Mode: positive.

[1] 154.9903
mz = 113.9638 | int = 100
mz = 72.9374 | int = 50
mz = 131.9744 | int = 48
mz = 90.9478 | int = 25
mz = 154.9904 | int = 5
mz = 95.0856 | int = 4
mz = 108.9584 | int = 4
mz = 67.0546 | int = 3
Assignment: Likely inorganic or metal-containing ion. It comes off at 4.8 min.

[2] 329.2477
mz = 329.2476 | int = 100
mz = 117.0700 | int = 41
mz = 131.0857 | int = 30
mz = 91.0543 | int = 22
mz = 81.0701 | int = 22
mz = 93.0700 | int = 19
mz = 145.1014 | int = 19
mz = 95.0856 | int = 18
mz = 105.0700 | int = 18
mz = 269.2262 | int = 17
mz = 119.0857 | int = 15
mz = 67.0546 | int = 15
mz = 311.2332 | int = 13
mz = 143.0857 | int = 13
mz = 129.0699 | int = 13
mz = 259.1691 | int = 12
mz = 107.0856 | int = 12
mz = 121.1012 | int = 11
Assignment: Likely the lipid FA 22:5;O (C22H34O3, [M+H-H2O]+). It comes off at 4.9 min.
Assigned peaks: 67.0546: C5H7+ | 81.0701: C6H9+ | 91.0543: C7H7+ | 93.0700: C7H9+ | 95.0856: C7H11+ | 105.0700: C8H9+ | 107.0856: C8H11+ | 117.0700: C9H9+ | 119.0857: C9H11+ | 121.1012: C9H13+ | 129.0699: C10H9+ | 131.0857: C10H11+ | 143.0857: C11H11+ | 145.1014: C11H13+ | 259.1691: C17H23O2+ loss of C5H10 | 269.2262: C20H29+ loss of C2H4O2 | 329.2476: C22H33O2+ (precursor)

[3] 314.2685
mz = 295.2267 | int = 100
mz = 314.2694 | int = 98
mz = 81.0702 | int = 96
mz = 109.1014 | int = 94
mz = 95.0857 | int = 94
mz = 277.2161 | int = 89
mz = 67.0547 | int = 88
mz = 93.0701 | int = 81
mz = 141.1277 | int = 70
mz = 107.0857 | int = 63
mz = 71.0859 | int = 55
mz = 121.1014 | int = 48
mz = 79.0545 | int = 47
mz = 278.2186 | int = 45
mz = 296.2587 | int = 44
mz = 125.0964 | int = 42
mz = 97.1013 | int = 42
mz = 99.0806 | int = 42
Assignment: Tentative composition C18H36NO3+. This scan alone may not settle the call. It comes off at 3.3 min.
Assigned peaks: 67.0547: C5H7+ | 71.0859: C5H11+ | 79.0545: C6H7+ | 81.0702: C6H9+ | 93.0701: C7H9+ | 95.0857: C7H11+ | 97.1013: C7H13+ | 99.0806: C6H11O+ | 107.0857: C8H11+ | 109.1014: C8H13+ | 121.1014: C9H13+ | 125.0964: C8H13O+ | 141.1277: C9H17O+ | 296.2587: C18H34NO2+ loss of H2O | 314.2694: C18H36NO3+ (precursor)

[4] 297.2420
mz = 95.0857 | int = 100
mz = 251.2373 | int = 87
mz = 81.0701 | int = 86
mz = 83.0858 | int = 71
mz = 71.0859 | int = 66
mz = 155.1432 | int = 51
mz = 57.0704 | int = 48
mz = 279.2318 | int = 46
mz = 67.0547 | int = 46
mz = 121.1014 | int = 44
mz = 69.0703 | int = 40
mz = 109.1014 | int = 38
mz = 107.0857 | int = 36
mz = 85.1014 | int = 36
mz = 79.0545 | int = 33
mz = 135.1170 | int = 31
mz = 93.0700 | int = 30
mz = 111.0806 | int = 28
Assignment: Composition C18H33O3+; not identified further. It comes off at 4.4 min.
Assigned peaks: 57.0704: C4H9+ | 67.0547: C5H7+ | 69.0703: C5H9+ | 71.0859: C5H11+ | 79.0545: C6H7+ | 81.0701: C6H9+ | 83.0858: C6H11+ | 85.1014: C6H13+ | 93.0700: C7H9+ | 95.0857: C7H11+ | 107.0857: C8H11+ | 109.1014: C8H13+ | 111.0806: C7H11O+ | 121.1014: C9H13+ | 135.1170: C10H15+ | 155.1432: C10H19O+ | 251.2373: C17H31O+ loss of CH2O2 | 279.2318: C18H31O2+ loss of H2O

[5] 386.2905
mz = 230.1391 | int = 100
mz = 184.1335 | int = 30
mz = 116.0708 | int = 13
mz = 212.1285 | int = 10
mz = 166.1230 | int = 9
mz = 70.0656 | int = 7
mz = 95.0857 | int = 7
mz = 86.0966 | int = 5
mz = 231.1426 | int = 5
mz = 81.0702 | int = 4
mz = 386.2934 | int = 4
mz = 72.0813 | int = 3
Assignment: Tentative composition C21H40NO5+. It comes off at 3.3 min.
Assigned peaks: 70.0656: C4H8N+ | 86.0966: C5H12N+ | 95.0857: C7H11+ | 116.0708: C5H10NO2+ | 166.1230: C10H16NO+ | 184.1335: C10H18NO2+ | 212.1285: C11H18NO3+ | 230.1391: C11H20NO4+ | 386.2934: C21H40NO5+ (precursor)

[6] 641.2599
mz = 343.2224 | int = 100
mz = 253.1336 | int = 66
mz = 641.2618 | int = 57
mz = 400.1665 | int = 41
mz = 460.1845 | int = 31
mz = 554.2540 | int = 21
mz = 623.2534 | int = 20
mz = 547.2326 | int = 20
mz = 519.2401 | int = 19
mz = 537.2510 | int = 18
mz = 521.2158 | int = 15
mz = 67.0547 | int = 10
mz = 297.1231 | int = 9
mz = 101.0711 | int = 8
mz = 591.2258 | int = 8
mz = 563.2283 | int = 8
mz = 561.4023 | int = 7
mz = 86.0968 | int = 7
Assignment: Tentative composition C35H37N4O8+. It comes off at 4.6 min.
Assigned peaks: 67.0547: C5H7+ | 86.0968: C5H12N+ | 101.0711: C4H9N2O+ | 253.1336: C16H17N2O+ | 297.1231: C17H17N2O3+ | 400.1665: C24H22N3O3+ | 563.2283: C33H31N4O5+ loss of C2H6O3 | 591.2258: C34H31N4O6+ loss of CH6O2 | 623.2534: C35H35N4O7+ loss of H2O | 641.2618: C35H37N4O8+ (precursor)

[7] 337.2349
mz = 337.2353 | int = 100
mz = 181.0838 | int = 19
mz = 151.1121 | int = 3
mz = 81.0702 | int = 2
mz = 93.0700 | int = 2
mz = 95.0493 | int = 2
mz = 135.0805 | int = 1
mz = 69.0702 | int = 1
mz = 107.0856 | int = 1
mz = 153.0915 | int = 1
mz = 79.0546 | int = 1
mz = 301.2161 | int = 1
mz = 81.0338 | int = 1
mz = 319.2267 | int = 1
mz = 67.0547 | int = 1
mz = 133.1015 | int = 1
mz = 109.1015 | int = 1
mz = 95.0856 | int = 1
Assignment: Tentative composition C18H34NaO4+. It comes off at 4.2 min.
Assigned peaks: 67.0547: C5H7+ | 69.0702: C5H9+ | 79.0546: C6H7+ | 81.0338: C5H5O+ | 81.0702: C6H9+ | 93.0700: C7H9+ | 95.0493: C6H7O+ | 95.0856: C7H11+ | 107.0856: C8H11+ | 109.1015: C8H13+ | 133.1015: C10H13+ | 135.0805: C9H11O+ | 151.1121: C10H15O+ | 153.0915: C9H13O2+ | 181.0838: C8H14NaO3+ | 319.2267: C18H32NaO3+ loss of H2O | 337.2353: C18H34NaO4+ (precursor)

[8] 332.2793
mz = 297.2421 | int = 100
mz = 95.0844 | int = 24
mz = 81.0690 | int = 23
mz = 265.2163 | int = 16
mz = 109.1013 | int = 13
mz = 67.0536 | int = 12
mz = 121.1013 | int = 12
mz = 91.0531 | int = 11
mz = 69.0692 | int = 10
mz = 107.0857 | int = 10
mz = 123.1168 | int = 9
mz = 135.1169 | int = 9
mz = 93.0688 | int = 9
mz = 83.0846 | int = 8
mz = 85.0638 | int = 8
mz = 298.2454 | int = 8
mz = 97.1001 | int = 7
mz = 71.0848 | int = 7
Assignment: Tentative composition C18H38NO4+. It comes off at 4.6 min.
Assigned peaks: 67.0536: C5H7+ | 69.0692: C5H9+ | 71.0848: C5H11+ | 81.0690: C6H9+ | 83.0846: C6H11+ | 107.0857: C8H11+ | 109.1013: C8H13+ | 121.1013: C9H13+ | 123.1168: C9H15+ | 135.1169: C10H15+ | 265.2163: C17H29O2+ loss of CH9NO2 | 297.2421: C18H33O3+ loss of H2O + NH3

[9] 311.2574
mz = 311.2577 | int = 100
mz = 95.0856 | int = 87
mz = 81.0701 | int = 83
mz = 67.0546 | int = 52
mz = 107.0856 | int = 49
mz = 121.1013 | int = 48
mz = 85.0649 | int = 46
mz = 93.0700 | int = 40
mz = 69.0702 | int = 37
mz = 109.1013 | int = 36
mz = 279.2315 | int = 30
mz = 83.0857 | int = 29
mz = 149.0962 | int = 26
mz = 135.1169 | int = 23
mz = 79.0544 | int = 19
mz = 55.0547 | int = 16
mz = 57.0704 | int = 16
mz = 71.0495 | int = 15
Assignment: Tentatively the lipid FA 18:2;O methyl ester (C19H34O3, [M+H]+). It comes off at 4.8 min.
Assigned peaks: 55.0547: C4H7+ | 57.0704: C4H9+ | 67.0546: C5H7+ | 69.0702: C5H9+ | 71.0495: C4H7O+ | 79.0544: C6H7+ | 81.0701: C6H9+ | 83.0857: C6H11+ | 85.0649: C5H9O+ | 93.0700: C7H9+ | 95.0856: C7H11+ | 107.0856: C8H11+ | 109.1013: C8H13+ | 121.1013: C9H13+ | 135.1169: C10H15+ | 149.0962: C10H13O+ | 279.2315: C18H31O2+ loss of CH4O | 311.2577: C19H35O3+ (precursor)

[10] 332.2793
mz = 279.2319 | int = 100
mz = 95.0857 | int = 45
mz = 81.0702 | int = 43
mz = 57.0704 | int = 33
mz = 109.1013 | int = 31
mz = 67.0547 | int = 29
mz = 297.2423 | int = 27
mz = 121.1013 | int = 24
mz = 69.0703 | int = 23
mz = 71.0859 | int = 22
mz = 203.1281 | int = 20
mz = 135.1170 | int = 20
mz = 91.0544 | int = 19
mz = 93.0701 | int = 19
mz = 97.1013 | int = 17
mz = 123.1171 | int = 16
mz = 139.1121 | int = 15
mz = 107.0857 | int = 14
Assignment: Tentatively the lipid FA 18:1;O2 (C18H34O4, [M+NH4]+). It comes off at 4.3 min.
Assigned peaks: 57.0704: C4H9+ | 67.0547: C5H7+ | 69.0703: C5H9+ | 71.0859: C5H11+ | 81.0702: C6H9+ | 91.0544: C7H7+ | 93.0701: C7H9+ | 95.0857: C7H11+ | 97.1013: C7H13+ | 107.0857: C8H11+ | 109.1013: C8H13+ | 121.1013: C9H13+ | 123.1171: C9H15+ | 135.1170: C10H15+ | 139.1121: C9H15O+ | 203.1281: C10H19O4+ | 279.2319: C18H31O2+ loss of 2 H2O + NH3 | 297.2423: C18H33O3+ loss of H2O + NH3

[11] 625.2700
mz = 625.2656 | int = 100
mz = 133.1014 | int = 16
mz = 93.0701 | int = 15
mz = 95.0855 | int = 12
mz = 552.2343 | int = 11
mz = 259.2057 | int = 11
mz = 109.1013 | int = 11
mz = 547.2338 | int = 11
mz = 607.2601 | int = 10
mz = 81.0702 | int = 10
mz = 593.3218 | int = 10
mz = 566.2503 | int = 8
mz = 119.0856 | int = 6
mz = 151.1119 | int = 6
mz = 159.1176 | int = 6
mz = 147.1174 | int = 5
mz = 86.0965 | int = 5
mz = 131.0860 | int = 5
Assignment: Neutral losses: H2O to 607.2601. Low-mass fragments fit 159.1176 C12H15+, 147.1174 C11H15+, 133.1014 C10H13+, 131.0860 C10H11+, 119.0856 C9H11+, 109.1013 C8H13+, 95.0855 C7H11+, 93.0701 C7H9+, 86.0965 C5H12N+, 81.0702 C6H9+. Often a marker: 86.0965 (leucine or isoleucine immonium); isomers are possible. It comes off at 4.5 min.

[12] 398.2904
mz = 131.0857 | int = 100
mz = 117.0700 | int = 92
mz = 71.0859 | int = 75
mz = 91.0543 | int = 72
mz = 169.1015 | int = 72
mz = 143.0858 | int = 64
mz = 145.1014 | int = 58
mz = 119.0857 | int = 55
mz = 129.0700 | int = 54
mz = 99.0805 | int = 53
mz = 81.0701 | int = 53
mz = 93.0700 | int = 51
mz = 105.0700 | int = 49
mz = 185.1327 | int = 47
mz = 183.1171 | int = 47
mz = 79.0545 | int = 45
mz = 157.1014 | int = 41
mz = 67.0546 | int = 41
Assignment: Ion C22H40NO5+, likely [M+NH4]+ of C22H36O5; structure open. It comes off at 3.5 min.
Assigned peaks: 67.0546: C5H7+ | 71.0859: C5H11+ | 79.0545: C6H7+ | 81.0701: C6H9+ | 91.0543: C7H7+ | 93.0700: C7H9+ | 99.0805: C6H11O+ | 105.0700: C8H9+ | 117.0700: C9H9+ | 119.0857: C9H11+ | 129.0700: C10H9+ | 131.0857: C10H11+ | 143.0858: C11H11+ | 145.1014: C11H13+ | 157.1014: C12H13+ | 169.1015: C13H13+ | 183.1171: C14H15+ | 185.1327: C14H17+

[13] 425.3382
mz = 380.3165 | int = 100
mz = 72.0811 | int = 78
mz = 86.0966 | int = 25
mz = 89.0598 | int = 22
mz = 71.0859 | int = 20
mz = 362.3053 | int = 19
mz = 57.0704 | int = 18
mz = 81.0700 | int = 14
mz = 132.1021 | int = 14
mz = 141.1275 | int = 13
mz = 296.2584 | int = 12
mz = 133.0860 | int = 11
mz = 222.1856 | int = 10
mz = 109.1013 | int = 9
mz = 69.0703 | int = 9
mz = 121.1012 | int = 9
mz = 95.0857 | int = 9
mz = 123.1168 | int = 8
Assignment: Tentative composition C24H45N2O4+. It comes off at 4.9 min.
Assigned peaks: 57.0704: C4H9+ | 69.0703: C5H9+ | 71.0859: C5H11+ | 72.0811: C4H10N+ | 81.0700: C6H9+ | 86.0966: C5H12N+ | 95.0857: C7H11+ | 109.1013: C8H13+ | 121.1012: C9H13+ | 123.1168: C9H15+ | 132.1021: C6H14NO2+ | 141.1275: C9H17O+ | 222.1856: C14H24NO+ | 296.2584: C18H34NO2+ | 362.3053: C23H40NO2+ loss of CH5NO2 | 380.3165: C23H42NO3+ loss of CH3NO

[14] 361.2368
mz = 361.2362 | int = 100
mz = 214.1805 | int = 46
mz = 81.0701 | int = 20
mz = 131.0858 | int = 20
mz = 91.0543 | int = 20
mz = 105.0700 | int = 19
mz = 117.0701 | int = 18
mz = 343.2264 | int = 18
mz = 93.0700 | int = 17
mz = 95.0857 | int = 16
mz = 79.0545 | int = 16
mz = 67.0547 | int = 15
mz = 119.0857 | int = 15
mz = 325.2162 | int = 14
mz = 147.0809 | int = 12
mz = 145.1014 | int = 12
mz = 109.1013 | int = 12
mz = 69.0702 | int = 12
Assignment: Ion C22H33O4+, likely [M+H]+ of C22H32O4; structure open. It comes off at 3.8 min.
Assigned peaks: 67.0547: C5H7+ | 69.0702: C5H9+ | 79.0545: C6H7+ | 81.0701: C6H9+ | 91.0543: C7H7+ | 93.0700: C7H9+ | 95.0857: C7H11+ | 105.0700: C8H9+ | 109.1013: C8H13+ | 117.0701: C9H9+ | 119.0857: C9H11+ | 131.0858: C10H11+ | 145.1014: C11H13+ | 147.0809: C10H11O+ | 325.2162: C22H29O2+ loss of 2 H2O | 343.2264: C22H31O3+ loss of H2O | 361.2362: C22H33O4+ (precursor)
Possible structures for C22H32O4 [M+H]+ (probability): 27% Iloprost, CC#CCC(C)C(O)C=CC1C(O)CC2CC(=CCCCC(=O)O)CC21 | 73% none of these

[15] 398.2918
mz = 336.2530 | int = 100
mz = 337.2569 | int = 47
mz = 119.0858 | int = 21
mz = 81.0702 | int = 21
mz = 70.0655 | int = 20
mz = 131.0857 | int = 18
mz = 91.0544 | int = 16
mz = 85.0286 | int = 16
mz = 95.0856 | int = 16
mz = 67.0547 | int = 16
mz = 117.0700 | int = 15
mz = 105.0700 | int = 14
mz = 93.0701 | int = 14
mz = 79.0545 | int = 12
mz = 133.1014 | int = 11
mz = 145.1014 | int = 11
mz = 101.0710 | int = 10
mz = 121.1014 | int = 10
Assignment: Tentative composition C22H40NO5+. It comes off at 3.9 min.
Assigned peaks: 67.0547: C5H7+ | 79.0545: C6H7+ | 81.0702: C6H9+ | 85.0286: C4H5O2+ | 91.0544: C7H7+ | 93.0701: C7H9+ | 95.0856: C7H11+ | 105.0700: C8H9+ | 117.0700: C9H9+ | 119.0858: C9H11+ | 121.1014: C9H13+ | 131.0857: C10H11+ | 133.1014: C10H13+ | 145.1014: C11H13+ | 336.2530: C20H34NO3+ loss of C2H6O2

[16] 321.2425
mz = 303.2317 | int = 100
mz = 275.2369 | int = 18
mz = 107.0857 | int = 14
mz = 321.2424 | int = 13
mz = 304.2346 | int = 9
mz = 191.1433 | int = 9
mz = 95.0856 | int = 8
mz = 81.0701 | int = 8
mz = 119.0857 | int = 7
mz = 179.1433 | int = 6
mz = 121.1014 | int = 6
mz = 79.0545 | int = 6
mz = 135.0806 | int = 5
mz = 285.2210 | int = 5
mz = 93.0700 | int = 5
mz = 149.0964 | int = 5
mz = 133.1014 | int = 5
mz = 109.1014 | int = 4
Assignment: Tentatively 12,15-Epoxy-13,14-dimethyloctadeca-12,14,16-trienoic acid, CC=Cc1oc(CCCCCCCCCCC(=O)O)c(C)c1C or a related isomer (C20H32O3, [M+H]+). It comes off at 3.7 min.
Assigned peaks: 79.0545: C6H7+ | 81.0701: C6H9+ | 93.0700: C7H9+ | 95.0856: C7H11+ | 107.0857: C8H11+ | 109.1014: C8H13+ | 119.0857: C9H11+ | 121.1014: C9H13+ | 133.1014: C10H13+ | 135.0806: C9H11O+ | 149.0964: C10H13O+ | 179.1433: C12H19O+ | 191.1433: C13H19O+ | 275.2369: C19H31O+ loss of CH2O2 | 285.2210: C20H29O+ loss of 2 H2O | 303.2317: C20H31O2+ loss of H2O | 321.2424: C20H33O3+ (precursor)
Possible structures for C20H32O3 [M+H]+ (probability): 56% 12,15-Epoxy-13,14-dimethyloctadeca-12,14,16-trienoic acid, CC=Cc1oc(CCCCCCCCCCC(=O)O)c(C)c1C | 6% 6-Oxocativic acid, CC1=CC(=O)C2C(C)(C)CCCC2(C)C1CCC(C)CC(=O)O | 38% none of these

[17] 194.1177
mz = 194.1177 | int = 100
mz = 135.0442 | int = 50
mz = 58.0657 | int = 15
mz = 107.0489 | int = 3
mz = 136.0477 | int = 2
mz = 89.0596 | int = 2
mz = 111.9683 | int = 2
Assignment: Ion C11H16NO2+, likely [M]+ of C11H16NO2; structure open. It comes off at 5.1 min.
Assigned peaks: 58.0657: C3H8N+ | 107.0489: C7H7O+ loss of C4H9NO | 135.0442: C8H7O2+ loss of C3H9N | 194.1177: C11H16NO2+ (precursor)
Possible structures for C11H16NO2 [M]+ (probability): 57% (4-carboxyphenyl)methyl-trimethylazanium, C[N+](C)(C)Cc1ccc(C(=O)O)cc1 | 6% (3-carboxyphenyl)methyl-trimethylazanium, C[N+](C)(C)Cc1cccc(C(=O)O)c1 | 37% none of these

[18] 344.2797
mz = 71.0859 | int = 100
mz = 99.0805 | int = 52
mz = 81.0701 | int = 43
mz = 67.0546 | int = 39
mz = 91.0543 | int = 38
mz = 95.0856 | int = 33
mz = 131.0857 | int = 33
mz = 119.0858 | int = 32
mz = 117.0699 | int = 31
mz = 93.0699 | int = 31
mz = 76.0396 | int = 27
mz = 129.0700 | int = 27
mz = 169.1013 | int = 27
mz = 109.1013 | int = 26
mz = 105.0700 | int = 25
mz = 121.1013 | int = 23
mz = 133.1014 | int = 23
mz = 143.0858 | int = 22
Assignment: Tentative composition C19H38NO4+. It comes off at 4.7 min.
Assigned peaks: 67.0546: C5H7+ | 71.0859: C5H11+ | 76.0396: C2H6NO2+ | 81.0701: C6H9+ | 91.0543: C7H7+ | 93.0699: C7H9+ | 95.0856: C7H11+ | 99.0805: C6H11O+ | 105.0700: C8H9+ | 109.1013: C8H13+ | 117.0699: C9H9+ | 119.0858: C9H11+ | 121.1013: C9H13+ | 129.0700: C10H9+ | 131.0857: C10H11+ | 133.1014: C10H13+ | 143.0858: C11H11+ | 169.1013: C13H13+

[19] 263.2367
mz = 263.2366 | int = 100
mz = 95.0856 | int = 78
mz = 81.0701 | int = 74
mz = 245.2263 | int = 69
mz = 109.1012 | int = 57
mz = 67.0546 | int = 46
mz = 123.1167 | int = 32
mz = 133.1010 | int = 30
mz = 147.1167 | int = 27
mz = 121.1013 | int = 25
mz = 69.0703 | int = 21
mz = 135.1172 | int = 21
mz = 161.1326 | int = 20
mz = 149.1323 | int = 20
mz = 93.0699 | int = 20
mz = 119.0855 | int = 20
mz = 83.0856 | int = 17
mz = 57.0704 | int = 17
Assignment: Composition C18H31O+; not identified further. Class: Fatty Acyls. It comes off at 4.9 min.
Assigned peaks: 57.0704: C4H9+ | 67.0546: C5H7+ | 69.0703: C5H9+ | 81.0701: C6H9+ | 83.0856: C6H11+ | 93.0699: C7H9+ | 95.0856: C7H11+ | 109.1012: C8H13+ | 119.0855: C9H11+ | 121.1013: C9H13+ | 123.1167: C9H15+ | 133.1010: C10H13+ | 135.1172: C10H15+ | 147.1167: C11H15+ | 149.1323: C11H17+ | 161.1326: C12H17+ | 245.2263: C18H29+ loss of H2O | 263.2366: C18H31O+ (precursor)

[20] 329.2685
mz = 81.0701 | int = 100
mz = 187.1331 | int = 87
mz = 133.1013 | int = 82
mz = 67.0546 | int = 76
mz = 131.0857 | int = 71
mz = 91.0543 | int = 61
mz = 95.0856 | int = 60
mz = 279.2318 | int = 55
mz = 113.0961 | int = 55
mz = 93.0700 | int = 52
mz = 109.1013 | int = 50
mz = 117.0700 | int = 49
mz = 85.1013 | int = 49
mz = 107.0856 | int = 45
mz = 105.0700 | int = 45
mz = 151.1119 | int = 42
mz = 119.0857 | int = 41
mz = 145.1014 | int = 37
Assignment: Ion C19H37O4+, likely [M+H]+ of C19H36O4; structure open. Class: Fatty Acyls. It comes off at 4.6 min.
Assigned peaks: 67.0546: C5H7+ | 81.0701: C6H9+ | 85.1013: C6H13+ | 91.0543: C7H7+ | 93.0700: C7H9+ | 95.0856: C7H11+ | 105.0700: C8H9+ | 107.0856: C8H11+ | 109.1013: C8H13+ | 113.0961: C7H13O+ | 117.0700: C9H9+ | 119.0857: C9H11+ | 131.0857: C10H11+ | 133.1013: C10H13+ | 145.1014: C11H13+ | 151.1119: C10H15O+ | 187.1331: C10H19O3+ | 279.2318: C18H31O2+ loss of CH6O2

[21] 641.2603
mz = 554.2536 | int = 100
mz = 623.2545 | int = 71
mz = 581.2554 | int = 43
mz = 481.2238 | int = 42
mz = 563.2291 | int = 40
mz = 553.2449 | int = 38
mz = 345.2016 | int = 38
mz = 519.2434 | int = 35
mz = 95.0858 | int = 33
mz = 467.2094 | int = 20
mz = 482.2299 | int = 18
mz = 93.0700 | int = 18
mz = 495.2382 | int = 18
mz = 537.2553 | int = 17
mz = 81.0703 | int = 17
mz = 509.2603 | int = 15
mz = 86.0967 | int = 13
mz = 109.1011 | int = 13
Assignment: Low-mass fragments fit 109.1011 C8H13+, 95.0858 C7H11+, 93.0700 C7H9+, 86.0967 C5H12N+, 81.0703 C6H9+. It comes off at 4.4 min.

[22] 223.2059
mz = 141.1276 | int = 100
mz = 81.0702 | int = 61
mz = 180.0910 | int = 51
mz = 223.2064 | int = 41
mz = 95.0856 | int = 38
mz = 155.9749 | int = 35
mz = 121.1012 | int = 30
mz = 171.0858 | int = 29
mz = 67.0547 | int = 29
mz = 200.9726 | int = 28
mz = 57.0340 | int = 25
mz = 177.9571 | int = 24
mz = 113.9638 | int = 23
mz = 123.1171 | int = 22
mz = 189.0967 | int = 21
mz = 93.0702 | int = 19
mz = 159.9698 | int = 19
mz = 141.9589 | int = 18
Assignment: Ion C15H27O+, likely [M+H]+ of C15H26O; structure open. It comes off at 4.4 min.
Assigned peaks: 57.0340: C3H5O+ | 67.0547: C5H7+ | 81.0702: C6H9+ | 93.0702: C7H9+ | 95.0856: C7H11+ | 121.1012: C9H13+ | 123.1171: C9H15+ | 141.1276: C9H17O+ loss of C6H10 | 223.2064: C15H27O+ (precursor)

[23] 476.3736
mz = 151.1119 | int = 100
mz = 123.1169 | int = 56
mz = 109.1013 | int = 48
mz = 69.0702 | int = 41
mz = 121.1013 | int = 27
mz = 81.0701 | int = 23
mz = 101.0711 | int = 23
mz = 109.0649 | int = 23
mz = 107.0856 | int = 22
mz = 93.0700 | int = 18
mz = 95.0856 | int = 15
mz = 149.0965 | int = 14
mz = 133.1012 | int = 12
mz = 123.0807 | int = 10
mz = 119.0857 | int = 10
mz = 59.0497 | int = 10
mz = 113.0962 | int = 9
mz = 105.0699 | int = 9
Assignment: Ion C29H50NO4+, likely [M+NH4]+ of C29H46O4; structure open. It comes off at 4.7 min.
Assigned peaks: 59.0497: C3H7O+ | 69.0702: C5H9+ | 81.0701: C6H9+ | 93.0700: C7H9+ | 95.0856: C7H11+ | 105.0699: C8H9+ | 107.0856: C8H11+ | 109.0649: C7H9O+ | 109.1013: C8H13+ | 113.0962: C7H13O+ | 119.0857: C9H11+ | 121.1013: C9H13+ | 123.0807: C8H11O+ | 123.1169: C9H15+ | 133.1012: C10H13+ | 149.0965: C10H13O+ | 151.1119: C10H15O+

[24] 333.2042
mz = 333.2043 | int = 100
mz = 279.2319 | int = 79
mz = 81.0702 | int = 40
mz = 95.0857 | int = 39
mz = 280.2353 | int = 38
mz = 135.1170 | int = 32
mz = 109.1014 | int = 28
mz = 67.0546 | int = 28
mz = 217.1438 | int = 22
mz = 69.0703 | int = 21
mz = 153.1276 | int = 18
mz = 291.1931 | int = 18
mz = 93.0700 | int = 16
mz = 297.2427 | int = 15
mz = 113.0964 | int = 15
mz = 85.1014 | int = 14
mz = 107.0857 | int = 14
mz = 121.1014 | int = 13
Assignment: Ion C18H30NaO4+, likely [M+Na]+ of C18H30O4; structure open. This scan alone may not settle the call. It comes off at 4.3 min.
Assigned peaks: 67.0546: C5H7+ | 69.0703: C5H9+ | 81.0702: C6H9+ | 85.1014: C6H13+ | 93.0700: C7H9+ | 95.0857: C7H11+ | 107.0857: C8H11+ | 109.1014: C8H13+ | 113.0964: C7H13O+ | 121.1014: C9H13+ | 135.1170: C10H15+ | 153.1276: C10H17O+ | 217.1438: C11H21O4+ | 291.1931: C16H28NaO3+ loss of C2H2O | 333.2043: C18H30NaO4+ (precursor)

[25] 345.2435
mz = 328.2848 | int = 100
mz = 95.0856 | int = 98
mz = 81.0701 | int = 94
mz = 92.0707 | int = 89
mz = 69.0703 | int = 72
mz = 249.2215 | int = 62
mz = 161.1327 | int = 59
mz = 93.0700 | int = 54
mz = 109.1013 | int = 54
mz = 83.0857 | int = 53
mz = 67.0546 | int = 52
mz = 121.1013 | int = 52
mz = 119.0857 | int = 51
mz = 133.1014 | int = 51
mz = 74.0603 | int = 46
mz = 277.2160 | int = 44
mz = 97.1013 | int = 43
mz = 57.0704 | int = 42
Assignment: Composition C22H33O3+; not identified further. This scan alone may not settle the call. It comes off at 4.4 min.
Assigned peaks: 57.0704: C4H9+ | 67.0546: C5H7+ | 69.0703: C5H9+ | 81.0701: C6H9+ | 83.0857: C6H11+ | 93.0700: C7H9+ | 95.0856: C7H11+ | 97.1013: C7H13+ | 109.1013: C8H13+ | 119.0857: C9H11+ | 121.1013: C9H13+ | 133.1014: C10H13+ | 161.1327: C12H17+ | 249.2215: C17H29O+ loss of C5H4O2 | 277.2160: C18H29O2+ loss of C4H4O

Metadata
Source given for the study: environmental samples
Mass spectrometer: Q Exactive
Preparation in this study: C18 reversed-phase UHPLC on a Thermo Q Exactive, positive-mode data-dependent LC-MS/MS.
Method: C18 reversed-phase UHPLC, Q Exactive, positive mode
Project: EMP 500 Metabolomics
